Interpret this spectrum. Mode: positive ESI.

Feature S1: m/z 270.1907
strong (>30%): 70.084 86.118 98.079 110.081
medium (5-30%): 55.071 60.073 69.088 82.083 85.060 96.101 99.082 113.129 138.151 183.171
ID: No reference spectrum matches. No confident formula. Precursor loses C5H8O4 to 138.151. Eluted at 32 s.

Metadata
Study organism: Marine sponges, algae and tunicates
Study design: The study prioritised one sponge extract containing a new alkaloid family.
Run details: extract: n-BuOH partition of EtOH extract; material: marine sponge n-BuOH extract; method: UPLC-QTOF MS/MS, Agilent 6545
Data set: Marine Specimens Lab
Repository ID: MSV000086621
